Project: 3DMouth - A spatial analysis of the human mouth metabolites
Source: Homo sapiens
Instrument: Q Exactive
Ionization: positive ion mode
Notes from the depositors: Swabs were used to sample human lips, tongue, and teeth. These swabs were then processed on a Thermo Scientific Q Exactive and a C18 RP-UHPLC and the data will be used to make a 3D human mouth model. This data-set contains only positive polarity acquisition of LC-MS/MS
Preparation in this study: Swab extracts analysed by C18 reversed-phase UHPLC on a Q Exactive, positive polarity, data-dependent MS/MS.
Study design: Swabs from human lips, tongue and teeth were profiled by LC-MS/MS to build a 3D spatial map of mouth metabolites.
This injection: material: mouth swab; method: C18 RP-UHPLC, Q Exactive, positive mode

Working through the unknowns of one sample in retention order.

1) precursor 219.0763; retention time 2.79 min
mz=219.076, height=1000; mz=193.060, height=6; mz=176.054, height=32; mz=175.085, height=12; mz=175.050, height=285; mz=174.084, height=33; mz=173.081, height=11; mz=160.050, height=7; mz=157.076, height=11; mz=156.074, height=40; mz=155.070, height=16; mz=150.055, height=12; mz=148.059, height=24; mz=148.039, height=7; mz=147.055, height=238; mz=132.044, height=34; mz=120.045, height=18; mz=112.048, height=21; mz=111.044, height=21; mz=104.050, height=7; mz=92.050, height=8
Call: C11H11N2O3+; most likely C11H10N2O3 as [M+H]+. No structure assigned. (p = 0.72).
Annotated peaks: 219.076 precursor; 175.050 C9H7N2O2+ (loss of C2H4O); 150.055 C8H8NO2+ (loss of C3H3NO); 147.055 C8H7N2O+ (loss of C3H4O2); 132.044 C8H6NO+ (loss of C3H5NO2); 120.045 C7H6NO+ (loss of C4H5NO2); 111.044 C6H7O2+ (loss of C5H4N2O)

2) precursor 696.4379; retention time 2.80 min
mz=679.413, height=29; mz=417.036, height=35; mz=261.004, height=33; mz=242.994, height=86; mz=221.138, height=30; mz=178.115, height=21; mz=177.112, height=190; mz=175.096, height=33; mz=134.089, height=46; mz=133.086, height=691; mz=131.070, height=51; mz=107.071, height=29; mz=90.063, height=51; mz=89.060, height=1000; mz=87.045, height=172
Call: Likely HO-PEG15-OH, OCCOCCOCCOCCOCCOCCOCCOCCOCCOCCOCCOCCOCCOCCOCCO (C30H62O16, [M+NH4]+). Likely class: Organooxygen compounds. (p = 0.88).
Annotated peaks: 177.112 C8H17O4+; 133.086 C6H13O3+; 131.070 C6H11O3+; 89.060 C4H9O2+; 87.045 C4H7O2+
Possible structures for C30H62O16 [M+NH4]+ (probability): HO-PEG15-OH, OCCOCCOCCOCCOCCOCCOCCOCCOCCOCCOCCOCCOCCOCCOCCO: 0.88; none of these: 0.12

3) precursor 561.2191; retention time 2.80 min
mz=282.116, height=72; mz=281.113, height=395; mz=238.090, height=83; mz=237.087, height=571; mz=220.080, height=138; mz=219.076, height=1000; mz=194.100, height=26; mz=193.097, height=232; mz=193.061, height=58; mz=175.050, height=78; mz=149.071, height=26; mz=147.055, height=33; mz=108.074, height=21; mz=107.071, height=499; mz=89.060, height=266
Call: Low-mass fragments fit 107.071 C4H11O3+, 89.060 C4H9O2+. Possible markers: 89.060 (polyethylene glycol unit).

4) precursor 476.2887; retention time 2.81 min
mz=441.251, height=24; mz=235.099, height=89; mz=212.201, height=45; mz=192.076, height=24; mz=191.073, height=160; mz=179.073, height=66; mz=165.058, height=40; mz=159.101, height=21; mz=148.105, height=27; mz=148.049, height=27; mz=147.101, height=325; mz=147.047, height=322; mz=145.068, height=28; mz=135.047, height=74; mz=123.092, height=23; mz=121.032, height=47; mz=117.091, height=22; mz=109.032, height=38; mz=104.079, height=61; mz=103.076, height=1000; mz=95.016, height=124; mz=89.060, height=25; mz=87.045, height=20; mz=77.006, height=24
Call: Best ion formula, uncertain: C20H46NO9S+. (p = 0.69).
Annotated peaks: 235.099 C10H19O4S+; 212.201 C13H26NO+; 147.101 C7H15O3+; 147.047 C6H11O2S+; 135.047 C5H11O2S+; 121.032 C4H9O2S+; 103.076 C5H11O2+; 95.016 C2H7O2S+

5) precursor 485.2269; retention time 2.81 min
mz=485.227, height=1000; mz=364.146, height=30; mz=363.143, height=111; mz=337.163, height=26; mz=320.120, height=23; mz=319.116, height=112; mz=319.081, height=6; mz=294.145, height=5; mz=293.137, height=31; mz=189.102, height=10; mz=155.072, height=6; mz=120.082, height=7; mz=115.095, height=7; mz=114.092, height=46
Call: C25H30N6NaO3+; most likely C25H30N6O3 as [M+Na]+. No structure assigned. (p = 0.79).
Annotated peaks: 485.227 precursor; 363.143 C18H20N4NaO3+ (loss of C7H10N2); 337.163 C17H22N4NaO2+ (loss of C8H8N2O); 319.116 C16H16N4NaO2+ (loss of C9H14N2O); 189.102 C11H13N2O+; 114.092 C6H12NO+

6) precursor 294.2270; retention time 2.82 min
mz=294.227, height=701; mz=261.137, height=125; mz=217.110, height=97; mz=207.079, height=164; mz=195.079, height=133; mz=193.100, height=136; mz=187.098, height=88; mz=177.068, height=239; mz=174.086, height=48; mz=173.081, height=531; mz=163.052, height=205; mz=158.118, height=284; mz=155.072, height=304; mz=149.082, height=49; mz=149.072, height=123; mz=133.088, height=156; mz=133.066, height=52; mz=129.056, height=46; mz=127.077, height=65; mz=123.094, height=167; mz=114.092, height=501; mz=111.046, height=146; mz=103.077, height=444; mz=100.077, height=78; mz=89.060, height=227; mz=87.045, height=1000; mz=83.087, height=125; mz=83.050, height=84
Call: Best ion formula, uncertain: C14H32NO5+. A better scan would help confirm this.

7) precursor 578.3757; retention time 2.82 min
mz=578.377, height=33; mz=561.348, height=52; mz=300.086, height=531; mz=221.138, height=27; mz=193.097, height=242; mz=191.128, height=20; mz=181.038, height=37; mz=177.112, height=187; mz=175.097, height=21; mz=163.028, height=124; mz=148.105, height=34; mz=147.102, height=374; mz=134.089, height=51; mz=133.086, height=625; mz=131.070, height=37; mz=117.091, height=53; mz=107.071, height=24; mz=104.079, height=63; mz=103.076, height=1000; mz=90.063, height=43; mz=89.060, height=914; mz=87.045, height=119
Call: [M+NH4]+ of C25H52O13; best candidate, uncertain: COCCOCCOCCOCCOCCOCCOCCOCCOCCOCCOCCOCCO. Likely class: Organooxygen compounds. (p = 0.69).
Annotated peaks: 578.377 precursor; 561.348 C25H53O13+ (loss of NH3); 177.112 C8H17O4+; 163.028 C8H5NO3+•; 147.102 C7H15O3+; 133.086 C6H13O3+; 117.091 C6H13O2+; 103.076 C5H11O2+; 89.060 C4H9O2+; 87.045 C4H7O2+
Possible structures for C25H52O13 [M+NH4]+ (probability): COCCOCCOCCOCCOCCOCCOCCOCCOCCOCCOCCOCCO: 0.69; none of these: 0.31

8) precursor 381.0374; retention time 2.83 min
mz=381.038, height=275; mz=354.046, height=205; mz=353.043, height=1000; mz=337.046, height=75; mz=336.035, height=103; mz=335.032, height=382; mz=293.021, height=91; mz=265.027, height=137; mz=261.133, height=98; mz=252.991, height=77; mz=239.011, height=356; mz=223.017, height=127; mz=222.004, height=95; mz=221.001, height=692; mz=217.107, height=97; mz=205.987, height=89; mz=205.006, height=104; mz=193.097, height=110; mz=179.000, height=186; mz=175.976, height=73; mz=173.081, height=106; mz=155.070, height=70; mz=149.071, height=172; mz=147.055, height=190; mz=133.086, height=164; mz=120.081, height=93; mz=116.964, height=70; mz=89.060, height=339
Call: Reads as metal adduct ion. (p = 0.66)

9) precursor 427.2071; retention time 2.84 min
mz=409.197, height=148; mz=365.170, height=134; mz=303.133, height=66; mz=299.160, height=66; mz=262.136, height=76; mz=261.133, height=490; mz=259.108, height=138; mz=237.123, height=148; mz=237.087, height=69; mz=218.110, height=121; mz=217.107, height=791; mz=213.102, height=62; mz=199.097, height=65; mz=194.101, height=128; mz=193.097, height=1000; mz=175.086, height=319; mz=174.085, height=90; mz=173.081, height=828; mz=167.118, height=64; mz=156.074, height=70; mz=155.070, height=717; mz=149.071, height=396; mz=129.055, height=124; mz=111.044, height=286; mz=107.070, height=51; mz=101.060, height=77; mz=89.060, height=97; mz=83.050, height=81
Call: C20H31N2O8+; most likely C20H30N2O8 as [M+H]+. No structure assigned. (p = 0.88).
Annotated peaks: 409.197 C20H29N2O7+ (loss of H2O); 365.170 C18H25N2O6+ (loss of C2H6O2); 299.160 C14H23N2O5+ (loss of C6H8O3); 261.133 C12H21O6+ (loss of C8H10N2O2); 237.123 C12H17N2O3+ (loss of C8H14O5); 237.087 C11H13N2O4+ (loss of C9H18O4); 217.107 C10H17O5+; 213.102 C13H13N2O+; 199.097 C10H15O4+; 193.097 C10H13N2O2+; 175.086 C10H11N2O+; 167.118 C9H15N2O+; 149.071 C8H9N2O+; 129.055 C6H9O3+; 111.044 C6H7O2+; 107.070 C4H11O3+; 101.060 C5H9O2+; 89.060 C4H9O2+; 83.050 C5H7O+

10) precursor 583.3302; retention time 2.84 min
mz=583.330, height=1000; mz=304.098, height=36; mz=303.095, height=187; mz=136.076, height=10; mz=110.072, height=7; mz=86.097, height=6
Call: [M+Na]+ of C25H52O13; best candidate, uncertain: COCCOCCOCCOCCOCCOCCOCCOCCOCCOCCOCCOCCO. Likely class: Organooxygen compounds. Another ion of the same compound would help confirm this. (p = 0.65).
Annotated peaks: 583.330 precursor; 303.095 C9H19O11+

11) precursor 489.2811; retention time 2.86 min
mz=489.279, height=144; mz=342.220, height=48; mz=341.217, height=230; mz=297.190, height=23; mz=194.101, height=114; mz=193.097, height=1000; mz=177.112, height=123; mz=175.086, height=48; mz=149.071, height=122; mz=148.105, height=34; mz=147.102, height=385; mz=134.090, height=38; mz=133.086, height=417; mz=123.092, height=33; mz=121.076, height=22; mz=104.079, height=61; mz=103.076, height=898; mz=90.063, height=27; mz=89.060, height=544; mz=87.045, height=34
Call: C23H41N2O9+; most likely C23H40N2O9 as [M+H]+. No structure assigned. (p = 0.83).
Annotated peaks: 489.279 precursor; 341.217 C15H33O8+ (loss of C8H8N2O); 193.097 C10H13N2O2+; 177.112 C8H17O4+; 175.086 C10H11N2O+; 149.071 C8H9N2O+; 147.102 C7H15O3+; 133.086 C6H13O3+; 103.076 C5H11O2+; 89.060 C4H9O2+

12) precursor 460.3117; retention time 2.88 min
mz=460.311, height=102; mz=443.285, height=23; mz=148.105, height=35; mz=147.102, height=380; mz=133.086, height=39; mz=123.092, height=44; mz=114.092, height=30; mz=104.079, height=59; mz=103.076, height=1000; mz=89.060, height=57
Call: [M+NH4]+ of C20H42O10; best candidate, uncertain: COCCOCCOCCOCCOCCOCCOCCOCCOCCOC. Likely class: Organooxygen compounds. (p = 0.64).
Annotated peaks: 460.311 precursor; 147.102 C7H15O3+; 103.076 C5H11O2+; 89.060 C4H9O2+
Possible structures for C20H42O10 [M+NH4]+ (probability): COCCOCCOCCOCCOCCOCCOCCOCCOCCOC: 0.64; none of these: 0.36

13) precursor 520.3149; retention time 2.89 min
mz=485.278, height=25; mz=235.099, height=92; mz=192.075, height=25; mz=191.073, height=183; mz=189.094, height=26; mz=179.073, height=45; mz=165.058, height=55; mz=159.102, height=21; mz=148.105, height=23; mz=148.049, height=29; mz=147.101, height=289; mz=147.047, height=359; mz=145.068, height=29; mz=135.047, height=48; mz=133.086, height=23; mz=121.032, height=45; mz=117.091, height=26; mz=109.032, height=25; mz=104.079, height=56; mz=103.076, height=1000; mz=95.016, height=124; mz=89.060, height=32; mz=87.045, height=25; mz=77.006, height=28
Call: Best ion formula, uncertain: C22H50NO10S+. (p = 0.85).
Annotated peaks: 235.099 C10H19O4S+; 165.058 C6H13O3S+; 147.101 C7H15O3+; 147.047 C6H11O2S+; 135.047 C5H11O2S+; 121.032 C4H9O2S+; 103.076 C5H11O2+; 95.016 C2H7O2S+

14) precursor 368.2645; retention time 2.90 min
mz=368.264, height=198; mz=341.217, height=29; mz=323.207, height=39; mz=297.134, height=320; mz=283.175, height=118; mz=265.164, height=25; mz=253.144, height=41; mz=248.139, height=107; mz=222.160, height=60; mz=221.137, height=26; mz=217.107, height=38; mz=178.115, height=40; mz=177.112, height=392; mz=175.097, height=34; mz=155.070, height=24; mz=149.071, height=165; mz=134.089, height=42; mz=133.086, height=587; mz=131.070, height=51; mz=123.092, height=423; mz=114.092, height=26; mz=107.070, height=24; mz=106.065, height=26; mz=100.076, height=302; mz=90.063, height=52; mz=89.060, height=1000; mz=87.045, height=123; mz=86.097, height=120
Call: Low-mass fragments fit 123.092 C7H11N2+, 89.060 C4H9O2+, 87.045 C4H7O2+, 86.097 C5H12N+. Possible markers: 89.060 (polyethylene glycol unit).

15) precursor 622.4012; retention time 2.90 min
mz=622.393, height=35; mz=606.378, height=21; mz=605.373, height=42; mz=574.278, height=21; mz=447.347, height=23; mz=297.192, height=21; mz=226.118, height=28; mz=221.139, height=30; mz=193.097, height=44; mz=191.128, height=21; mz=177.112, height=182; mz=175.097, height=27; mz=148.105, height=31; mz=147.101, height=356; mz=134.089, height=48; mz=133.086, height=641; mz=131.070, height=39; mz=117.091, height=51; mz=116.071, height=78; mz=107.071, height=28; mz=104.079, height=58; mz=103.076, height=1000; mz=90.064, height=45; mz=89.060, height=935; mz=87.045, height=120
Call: [M+NH4]+ of C27H56O14; best candidate, uncertain: COCCOCCOCCOCCOCCOCCOCCOCCOCCOCCOCCOCCOCCO. Likely class: Organooxygen compounds. (p = 0.65).
Annotated peaks: 605.373 C27H57O14+ (loss of NH3); 177.112 C8H17O4+; 147.101 C7H15O3+; 133.086 C6H13O3+; 117.091 C6H13O2+; 103.076 C5H11O2+; 89.060 C4H9O2+; 87.045 C4H7O2+
Possible structures for C27H56O14 [M+NH4]+ (probability): COCCOCCOCCOCCOCCOCCOCCOCCOCCOCCOCCOCCOCCO: 0.65; none of these: 0.35
